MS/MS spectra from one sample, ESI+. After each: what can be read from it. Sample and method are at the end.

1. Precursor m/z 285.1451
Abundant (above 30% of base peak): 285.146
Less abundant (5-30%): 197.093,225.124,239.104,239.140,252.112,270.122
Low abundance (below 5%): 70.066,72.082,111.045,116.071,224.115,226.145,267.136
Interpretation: C13H21N2O5+; most likely C13H20N2O5 as [M+H]+. No structure assigned. Confidence 0.72. RT 1.9 min.
Assigned peaks: 285.146 C13H21N2O5+ (precursor) | 270.122 C12H18N2O5+• | 267.136 C13H19N2O4+ (loss of H2O) | 252.112 C12H16N2O4+• | 239.140 C12H19N2O3+ (loss of CH2O2) | 239.104 C11H15N2O4+ (loss of C2H6O) | 226.145 C12H20NO3+ (loss of CHNO2) | 225.124 C11H17N2O3+ (loss of C2H4O2) | 197.093 C9H13N2O3+ (loss of C4H8O2) | 116.071 C5H10NO2+ | 111.045 C6H7O2+ | 72.082 C4H10N+ | 70.066 C4H8N+

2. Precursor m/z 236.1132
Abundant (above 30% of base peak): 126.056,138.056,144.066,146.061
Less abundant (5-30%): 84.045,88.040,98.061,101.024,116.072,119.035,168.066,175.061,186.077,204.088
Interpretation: [M+H]+ of C9H17NO6; a weak lead is Methyl 2-acetamido-2-deoxy-glucopyranoside, COC1OC(CO)C(O)C(O)C1NC(C)=O or something close to it. Likely class: Organooxygen compounds. Confidence 0.55. RT 1.9 min.
Assigned peaks: 204.088 C8H14NO5+ (loss of CH4O) | 186.077 C8H12NO4+ (loss of CH6O2) | 175.061 C7H11O5+ (loss of C2H7NO) | 168.066 C8H10NO3+ (loss of CH8O3) | 146.061 C9H8NO+ (loss of H10O5) | 144.066 C6H10NO3+ (loss of C3H8O3) | 138.056 C7H8NO2+ (loss of C2H10O4) | 126.056 C6H8NO2+ | 119.035 C4H7O4+ | 116.072 C5H10NO2+ | 101.024 C4H5O3+ | 98.061 C5H8NO+ | 88.040 C3H6NO2+ | 84.045 C4H6NO+

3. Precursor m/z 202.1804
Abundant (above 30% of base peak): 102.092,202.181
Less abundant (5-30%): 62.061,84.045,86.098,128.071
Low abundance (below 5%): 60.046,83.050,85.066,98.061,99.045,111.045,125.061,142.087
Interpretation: C11H24NO2+; most likely C11H23NO2 as [M+H]+. No structure assigned. Confidence 0.79. RT 1.8 min.
Ranked candidates for C11H23NO2 [M+H]+: 4-Hydroxy-1-(2-hydroxyethyl)-2,2,6,6-tetramethylpiperidine, CC1(C)CC(O)CC(C)(C)N1CCO 0.19 | none of these 0.81
Assigned peaks: 202.181 C11H24NO2+ (precursor) | 102.092 C5H12NO+ | 99.045 C5H7O2+ | 98.061 C5H8NO+ | 86.098 C5H12N+ | 85.066 C5H9O+ | 84.045 C4H6NO+ | 83.050 C5H7O+ | 62.061 C2H8NO+ | 60.046 C2H6NO+

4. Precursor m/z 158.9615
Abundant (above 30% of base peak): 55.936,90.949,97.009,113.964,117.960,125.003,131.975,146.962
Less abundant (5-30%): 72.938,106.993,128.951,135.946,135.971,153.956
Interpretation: Probably not a sample metabolite as such: iron adduct ion, FeC3H5NO3+. Confidence 0.97. RT 0.8 min.

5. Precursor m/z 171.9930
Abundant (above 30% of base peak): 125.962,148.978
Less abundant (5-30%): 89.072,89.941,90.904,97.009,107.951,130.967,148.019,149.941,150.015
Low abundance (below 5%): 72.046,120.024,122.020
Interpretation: Reads as inorganic or metal-containing ion. Confidence 0.80. RT 0.7 min.

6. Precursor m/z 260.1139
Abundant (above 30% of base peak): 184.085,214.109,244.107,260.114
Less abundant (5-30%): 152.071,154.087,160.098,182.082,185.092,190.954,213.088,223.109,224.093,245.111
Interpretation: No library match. No confident formula. Losses from the precursor: CH2O2 to 214.109. By mass alone: 160.098 C7H14NO3+, 154.087 C8H12NO2+, 152.071 C8H10NO2+. RT 1.5 min.

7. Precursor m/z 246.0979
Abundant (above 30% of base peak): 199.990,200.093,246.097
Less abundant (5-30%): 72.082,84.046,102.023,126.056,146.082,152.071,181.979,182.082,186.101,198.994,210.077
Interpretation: Best ion formula, uncertain: C10H16NO6+. A better scan would help confirm this. Confidence 0.74. RT 1.4 min.
Ranked candidates for C10H15NO6 [M+H]+: Mycosporine glycine, COC1=C(NCC(=O)O)CC(O)(CO)CC1=O 0.12 | none of these 0.88
Assigned peaks: 246.097 C10H16NO6+ (precursor) | 210.077 C10H12NO4+ (loss of 2 H2O) | 200.093 C9H14NO4+ (loss of CH2O2) | 182.082 C9H12NO3+ (loss of CH2O2 + H2O) | 152.071 C8H10NO2+ (loss of C2H6O4) | 146.082 C6H12NO3+ | 126.056 C6H8NO2+ | 84.046 C4H6NO+ | 72.082 C4H10N+

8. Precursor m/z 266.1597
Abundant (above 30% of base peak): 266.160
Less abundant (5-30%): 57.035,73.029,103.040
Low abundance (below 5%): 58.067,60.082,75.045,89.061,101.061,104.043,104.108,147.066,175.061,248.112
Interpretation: Best ion formula, uncertain: C11H24NO6+. This spectrum alone may not be enough to confirm it. Confidence 0.67. RT 1.1 min.
Ranked candidates for C11H24NO6 [M]+: C[N+](C)(C)CCOC1OC(CO)C(O)C(O)C1O 0.30 | C[N+](C)(C)CCOCC1OC(O)C(O)C(O)C1O 0.03 | none of these 0.67
Assigned peaks: 266.160 C11H24NO6+ (precursor) | 147.066 C6H11O4+ | 104.108 C5H14NO+ | 103.040 C4H7O3+ | 101.061 C5H9O2+ | 89.061 C4H9O2+ | 75.045 C3H7O2+ | 73.029 C3H5O2+ | 60.082 C3H10N+ | 57.035 C3H5O+

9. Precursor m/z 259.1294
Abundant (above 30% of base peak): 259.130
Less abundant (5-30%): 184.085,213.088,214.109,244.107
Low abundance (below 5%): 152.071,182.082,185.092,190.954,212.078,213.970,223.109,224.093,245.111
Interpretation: Best ion formula, uncertain: C11H19N2O5+. Confidence 0.79. RT 1.8 min.
Assigned peaks: 259.130 C11H19N2O5+ (precursor) | 244.107 C10H16N2O5+• | 224.093 C11H14NO4+ (loss of H2O + NH3) | 223.109 C11H15N2O3+ (loss of 2 H2O) | 214.109 C10H16NO4+ (loss of CH3NO) | 213.088 C9H13N2O4+ (loss of C2H6O) | 185.092 C8H13N2O3+ (loss of C3H6O2) | 184.085 C8H12N2O3+• | 182.082 C9H12NO3+ (loss of C2H7NO2) | 152.071 C8H10NO2+

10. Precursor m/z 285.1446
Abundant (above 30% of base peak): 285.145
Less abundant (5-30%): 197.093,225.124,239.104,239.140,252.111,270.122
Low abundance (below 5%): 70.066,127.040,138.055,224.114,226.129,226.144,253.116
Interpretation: Likely Palythene, CC=CNC1=C(OC)C(=NCC(=O)O)CC(O)(CO)C1 or a close isomer (C13H20N2O5, [M+H]+). Likely class: Carboxylic acids and derivatives. Confidence 0.73. RT 1.3 min.
Ranked candidates for C13H20N2O5 [M+H]+: Palythene, CC=CNC1=C(OC)C(=NCC(=O)O)CC(O)(CO)C1 0.40 | none of these 0.60
Assigned peaks: 285.145 C13H21N2O5+ (precursor) | 270.122 C12H18N2O5+• | 252.111 C12H16N2O4+• | 239.140 C12H19N2O3+ (loss of CH2O2) | 239.104 C11H15N2O4+ (loss of C2H6O) | 226.144 C12H20NO3+ (loss of CHNO2) | 225.124 C11H17N2O3+ (loss of C2H4O2) | 197.093 C9H13N2O3+ (loss of C4H8O2) | 138.055 C7H8NO2+ | 127.040 C6H7O3+ | 70.066 C4H8N+

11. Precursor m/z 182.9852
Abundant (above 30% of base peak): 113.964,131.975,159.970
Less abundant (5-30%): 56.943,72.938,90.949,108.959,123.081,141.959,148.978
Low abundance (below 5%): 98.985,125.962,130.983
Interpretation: Reads as inorganic or metal-containing ion. Confidence 0.80. RT 0.7 min.

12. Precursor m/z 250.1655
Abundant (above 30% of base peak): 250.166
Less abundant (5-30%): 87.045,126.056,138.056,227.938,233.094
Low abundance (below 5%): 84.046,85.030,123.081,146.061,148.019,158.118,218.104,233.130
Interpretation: Best ion formula, uncertain: C11H24NO5+. Confidence 0.71. RT 1.4 min.
Assigned peaks: 250.166 C11H24NO5+ (precursor) | 158.118 C8H16NO2+ (loss of C3H8O3) | 126.056 C6H8NO2+ | 87.045 C4H7O2+ | 85.030 C4H5O2+ | 84.046 C4H6NO+

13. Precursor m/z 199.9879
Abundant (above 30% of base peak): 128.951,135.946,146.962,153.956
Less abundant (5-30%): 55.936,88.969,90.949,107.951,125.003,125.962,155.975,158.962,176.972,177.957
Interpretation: Reads as inorganic or metal-containing ion. Confidence 0.80. RT 0.6 min.

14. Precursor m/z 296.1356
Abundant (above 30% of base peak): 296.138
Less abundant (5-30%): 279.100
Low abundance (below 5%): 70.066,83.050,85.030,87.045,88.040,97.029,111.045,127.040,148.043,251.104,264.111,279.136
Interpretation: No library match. No confident formula. Losses from the precursor: CH4O to 264.111. RT 2.0 min.

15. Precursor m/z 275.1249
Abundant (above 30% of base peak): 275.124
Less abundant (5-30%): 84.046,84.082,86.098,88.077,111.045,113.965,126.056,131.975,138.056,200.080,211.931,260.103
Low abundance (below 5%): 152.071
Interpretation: C11H19N2O6+; most likely C11H18N2O6 as [M+H]+. No structure assigned. A better scan would help confirm this. Confidence 0.72. RT 1.5 min.
Assigned peaks: 275.124 C11H19N2O6+ (precursor) | 260.103 C10H16N2O6+• | 200.080 C8H12N2O4+• | 152.071 C8H10NO2+ | 138.056 C7H8NO2+ | 126.056 C6H8NO2+ | 111.045 C6H7O2+ | 86.098 C5H12N+

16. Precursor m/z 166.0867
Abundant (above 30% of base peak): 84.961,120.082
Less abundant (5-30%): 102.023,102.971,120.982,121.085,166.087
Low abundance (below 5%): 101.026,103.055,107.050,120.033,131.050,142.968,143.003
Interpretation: Likely Phenylalanine, NC(Cc1ccccc1)C(=O)O (C9H11NO2, [M+H]+). Confidence 0.81. RT 1.4 min.
Ranked candidates for C9H11NO2 [M+H]+: Phenylalanine, NC(Cc1ccccc1)C(=O)O 0.81 | none of these 0.19
Assigned peaks: 166.087 C9H12NO2+ (precursor) | 120.082 C8H10N+ phenylalanine immonium

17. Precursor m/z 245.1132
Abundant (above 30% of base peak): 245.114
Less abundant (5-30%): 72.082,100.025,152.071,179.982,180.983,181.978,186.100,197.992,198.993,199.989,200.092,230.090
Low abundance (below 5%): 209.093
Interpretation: C10H17N2O5+; most likely C10H16N2O5 as [M+H]+. No structure assigned. Confidence 0.71. RT 1.3 min.
Ranked candidates for C10H16N2O5 [M+H]+: Palythine, COC1=C(N)CC(O)(CO)CC1=NCC(=O)O 0.27 | none of these 0.73
Assigned peaks: 245.114 C10H17N2O5+ (precursor) | 230.090 C9H14N2O5+• | 209.093 C10H13N2O3+ (loss of 2 H2O) | 200.092 C9H14NO4+ (loss of CH3NO) | 152.071 C8H10NO2+ (loss of C2H7NO3) | 72.082 C4H10N+

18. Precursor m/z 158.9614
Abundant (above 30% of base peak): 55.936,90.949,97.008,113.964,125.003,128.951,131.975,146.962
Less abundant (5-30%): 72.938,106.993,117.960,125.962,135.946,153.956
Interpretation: Probably not a sample metabolite as such: iron adduct ion, FeC3H5NO3+. Confidence 0.97. RT 0.6 min.

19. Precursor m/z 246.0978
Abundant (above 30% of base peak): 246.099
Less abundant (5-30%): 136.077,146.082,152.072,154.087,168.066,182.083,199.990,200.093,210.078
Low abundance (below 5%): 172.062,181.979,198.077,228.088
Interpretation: Tentatively Mycosporine glycine, COC1=C(NCC(=O)O)CC(O)(CO)CC1=O (C10H15NO6, [M+H]+). Likely class: Carboxylic acids and derivatives. Confidence 0.52. RT 1.6 min.
Ranked candidates for C10H15NO6 [M+H]+: Mycosporine glycine, COC1=C(NCC(=O)O)CC(O)(CO)CC1=O 0.52 | none of these 0.48
Assigned peaks: 246.099 C10H16NO6+ (precursor) | 228.088 C10H14NO5+ (loss of H2O) | 210.078 C10H12NO4+ (loss of 2 H2O) | 200.093 C9H14NO4+ (loss of CH2O2) | 198.077 C9H12NO4+ (loss of CH4O2) | 182.083 C9H12NO3+ (loss of CH2O2 + H2O) | 172.062 C7H10NO4+ (loss of C3H6O2) | 168.066 C8H10NO3+ (loss of C2H6O3) | 154.087 C8H12NO2+ (loss of C2H4O4) | 152.072 C8H10NO2+ (loss of C2H6O4) | 146.082 C6H12NO3+ | 136.077 C8H10NO+

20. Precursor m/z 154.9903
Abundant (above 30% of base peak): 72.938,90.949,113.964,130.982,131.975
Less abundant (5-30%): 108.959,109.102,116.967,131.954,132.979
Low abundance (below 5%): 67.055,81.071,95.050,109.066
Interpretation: Reads as inorganic or metal-containing ion. Confidence 0.80. RT 0.6 min.

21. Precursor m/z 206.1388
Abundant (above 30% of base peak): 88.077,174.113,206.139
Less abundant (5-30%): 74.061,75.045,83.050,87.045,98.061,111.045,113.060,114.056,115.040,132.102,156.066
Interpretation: Ion formula C9H20NO4+; adduct and structure open. A better scan would help confirm this. Confidence 0.96. RT 1.3 min.
Assigned peaks: 206.139 C9H20NO4+ (precursor) | 174.113 C8H16NO3+ (loss of CH4O) | 132.102 C6H14NO2+ (loss of C3H6O2) | 113.060 C6H9O2+ (loss of C3H11NO2) | 111.045 C6H7O2+ (loss of C3H13NO2) | 98.061 C5H8NO+ | 88.077 C4H10NO+ | 87.045 C4H7O2+ | 83.050 C5H7O+ | 75.045 C3H7O2+ | 74.061 C3H8NO+

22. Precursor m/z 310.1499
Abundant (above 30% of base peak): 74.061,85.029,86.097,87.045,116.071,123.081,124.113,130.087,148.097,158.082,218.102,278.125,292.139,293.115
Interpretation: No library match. No confident formula. Losses from the precursor: CH4O to 278.125, C6H10O5 to 148.097, C6H12O6 to 130.087. By mass alone: 148.097 C6H14NO3+, 130.087 C6H12NO2+, 116.071 C5H10NO2+, 87.045 C4H7O2+, 86.097 C5H12N+, 85.029 C4H5O2+, 74.061 C3H8NO+. Possible markers: 86.097 (leucine or isoleucine immonium). RT 1.3 min.

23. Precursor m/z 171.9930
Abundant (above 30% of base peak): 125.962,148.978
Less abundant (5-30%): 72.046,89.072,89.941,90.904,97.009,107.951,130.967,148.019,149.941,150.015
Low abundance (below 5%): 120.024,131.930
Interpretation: Reads as inorganic or metal-containing ion. Confidence 0.80. RT 0.6 min.

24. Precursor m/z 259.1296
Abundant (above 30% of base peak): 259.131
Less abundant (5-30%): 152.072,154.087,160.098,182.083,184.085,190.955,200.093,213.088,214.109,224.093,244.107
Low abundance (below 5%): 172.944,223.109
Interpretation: Best ion formula, uncertain: C11H19N2O5+. Confidence 0.79. RT 1.4 min.
Assigned peaks: 259.131 C11H19N2O5+ (precursor) | 244.107 C10H16N2O5+• | 224.093 C11H14NO4+ (loss of H2O + NH3) | 223.109 C11H15N2O3+ (loss of 2 H2O) | 214.109 C10H16NO4+ (loss of CH3NO) | 213.088 C9H13N2O4+ (loss of C2H6O) | 200.093 C9H14NO4+ (loss of C2H5NO) | 184.085 C8H12N2O3+• | 182.083 C9H12NO3+ (loss of C2H7NO2) | 160.098 C7H14NO3+ (loss of C4H5NO2) | 154.087 C8H12NO2+ | 152.072 C8H10NO2+

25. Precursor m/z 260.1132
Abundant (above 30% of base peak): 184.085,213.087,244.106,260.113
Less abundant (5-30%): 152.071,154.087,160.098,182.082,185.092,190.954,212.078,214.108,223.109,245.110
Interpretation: Ion formula C11H18NO6+; adduct and structure open. A better scan would help confirm this. RT 1.7 min.

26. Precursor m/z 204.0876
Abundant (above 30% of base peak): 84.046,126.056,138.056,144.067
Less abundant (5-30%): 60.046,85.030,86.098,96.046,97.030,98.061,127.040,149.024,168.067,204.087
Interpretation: Likely N-acetylglucosamine, CC(=O)NC1C(O)OC(CO)C(O)C1O or a close isomer (C8H15NO6, [M+H-H2O]+). Likely class: Organooxygen compounds. Confidence 0.75. RT 1.5 min.
Ranked candidates for C8H15NO6 [M+H-H2O]+: N-acetylglucosamine, CC(=O)NC1C(O)OC(CO)C(O)C1O 0.44 | N-Acetyl-D-Mannosamine, CC(=O)NC(C=O)C(O)C(O)C(O)CO 0.05 | none of these 0.51
Assigned peaks: 204.087 C8H14NO5+ (precursor) | 168.067 C8H10NO3+ (loss of 2 H2O) | 144.067 C6H10NO3+ (loss of C2H4O2) | 138.056 C7H8NO2+ (loss of CH6O3) | 127.040 C6H7O3+ (loss of C2H7NO2) | 126.056 C6H8NO2+ (loss of C2H6O3) | 98.061 C5H8NO+ | 97.030 C5H5O2+ | 96.046 C5H6NO+ | 86.098 C5H12N+ | 85.030 C4H5O2+ | 84.046 C4H6NO+

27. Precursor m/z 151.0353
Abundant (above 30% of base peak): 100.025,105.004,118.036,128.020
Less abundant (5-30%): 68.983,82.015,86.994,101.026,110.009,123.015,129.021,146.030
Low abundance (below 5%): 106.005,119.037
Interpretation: Probably not a sample metabolite as such: magnesium adduct ion, MgC5H7N2O2+. Confidence 0.79. RT 0.8 min.

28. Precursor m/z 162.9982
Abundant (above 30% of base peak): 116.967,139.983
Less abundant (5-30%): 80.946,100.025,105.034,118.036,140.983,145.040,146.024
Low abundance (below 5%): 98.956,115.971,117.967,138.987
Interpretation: Reads as inorganic or metal-containing ion. Confidence 0.80. RT 0.8 min.

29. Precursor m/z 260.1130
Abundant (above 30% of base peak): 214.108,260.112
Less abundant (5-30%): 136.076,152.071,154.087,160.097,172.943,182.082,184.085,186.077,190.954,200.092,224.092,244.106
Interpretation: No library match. No confident formula. Losses from the precursor: 2 H2O to 224.092, CH2O2 to 214.108, C2H4O2 to 200.092. By mass alone: 160.097 C7H14NO3+, 154.087 C8H12NO2+, 152.071 C8H10NO2+, 136.076 C8H10NO+. Possible markers: 136.076 (tyrosine immonium). RT 1.3 min.

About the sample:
Listed for the study as a whole: Synechococcus, environmental samples
Acquired on: Q Exactive
Material: marine DOM
Method: Pos mode, MS2
Data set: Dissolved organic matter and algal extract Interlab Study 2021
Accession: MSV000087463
